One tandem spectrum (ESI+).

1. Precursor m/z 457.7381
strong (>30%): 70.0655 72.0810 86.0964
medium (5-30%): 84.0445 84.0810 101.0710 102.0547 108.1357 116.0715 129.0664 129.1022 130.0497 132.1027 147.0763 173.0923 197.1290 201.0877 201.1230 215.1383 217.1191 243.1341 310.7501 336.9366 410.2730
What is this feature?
By mass alone: 173.0923 C7H13N2O3+, 147.0763 C5H11N2O3+, 130.0497 C5H8NO3+, 129.1022 C6H13N2O+, 129.0664 C5H9N2O2+, 102.0547 C4H8NO2+, 101.0710 C4H9N2O+, 86.0964 C5H12N+, 84.0810 C5H10N+, 84.0445 C4H6NO+, 72.0810 C4H10N+, 70.0655 C4H8N+. Often a marker: 86.0964 (leucine or isoleucine immonium), 70.0655 (proline immonium); isomers are possible. tR 74 s.

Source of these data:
Organism or sample type: Homo sapiens
MS platform: Q Exactive
Preparation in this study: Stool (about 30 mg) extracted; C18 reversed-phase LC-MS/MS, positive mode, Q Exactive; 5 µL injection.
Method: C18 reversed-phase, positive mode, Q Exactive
Clinical group: inflammatory bowel disease
Material: feces
Project: SEED - Hyperbaric
Keywords: stool
